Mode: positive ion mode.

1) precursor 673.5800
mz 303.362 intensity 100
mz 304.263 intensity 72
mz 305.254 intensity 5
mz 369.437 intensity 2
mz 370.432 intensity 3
Ion formula probably C45H76NaO2+. The selected precursor is its M+2 isotope peak. It comes off at 1722 s.

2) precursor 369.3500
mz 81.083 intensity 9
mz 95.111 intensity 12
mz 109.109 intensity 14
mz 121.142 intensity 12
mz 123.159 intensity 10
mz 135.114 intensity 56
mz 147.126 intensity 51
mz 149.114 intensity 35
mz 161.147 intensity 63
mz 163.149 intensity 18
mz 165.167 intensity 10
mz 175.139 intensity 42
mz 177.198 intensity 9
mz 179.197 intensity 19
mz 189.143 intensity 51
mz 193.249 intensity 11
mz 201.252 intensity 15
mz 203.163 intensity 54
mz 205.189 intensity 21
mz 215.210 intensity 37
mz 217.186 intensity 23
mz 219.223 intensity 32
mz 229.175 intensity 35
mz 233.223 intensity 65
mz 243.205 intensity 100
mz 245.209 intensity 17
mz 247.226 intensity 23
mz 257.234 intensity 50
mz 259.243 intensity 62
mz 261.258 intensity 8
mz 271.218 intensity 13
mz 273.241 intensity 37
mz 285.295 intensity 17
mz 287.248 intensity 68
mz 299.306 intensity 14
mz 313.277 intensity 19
Ion formula probably C27H45+. A better scan would help confirm this. Much of the strong signal is not assigned to this ion. It comes off at 1723 s.

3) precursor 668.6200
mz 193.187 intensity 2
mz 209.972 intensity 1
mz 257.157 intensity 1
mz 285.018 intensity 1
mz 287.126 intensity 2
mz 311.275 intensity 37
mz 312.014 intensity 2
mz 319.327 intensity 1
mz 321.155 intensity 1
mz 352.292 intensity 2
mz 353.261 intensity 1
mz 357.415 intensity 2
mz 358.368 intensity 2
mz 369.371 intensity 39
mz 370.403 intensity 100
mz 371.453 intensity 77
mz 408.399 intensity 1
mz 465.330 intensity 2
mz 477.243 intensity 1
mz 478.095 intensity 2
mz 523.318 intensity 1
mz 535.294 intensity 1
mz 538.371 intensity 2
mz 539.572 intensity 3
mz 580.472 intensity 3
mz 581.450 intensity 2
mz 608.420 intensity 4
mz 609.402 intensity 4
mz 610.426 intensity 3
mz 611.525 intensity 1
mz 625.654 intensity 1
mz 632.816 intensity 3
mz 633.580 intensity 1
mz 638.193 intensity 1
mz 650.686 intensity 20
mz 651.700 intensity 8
Ion formula probably C41H82NO5+. A better scan would help confirm this. Confidence 0.67. It comes off at 1723 s.
Peaks:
370.403 = C24H52NO+
369.371 = C24H49O2+

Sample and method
MS platform: LTQ Velos ETD
Study design: Plasma lipidomics (LC-MS/MS) of people in a rare undiagnosed disease network, their relatives and a reference population without known metabolic disease. The design supports comparing patient and family samples against reference individuals, with blanks and NIST plasma QCs monitoring data quality.
Run type: pooled QC
Method: LC-MS/MS lipidomics positive mode
Study: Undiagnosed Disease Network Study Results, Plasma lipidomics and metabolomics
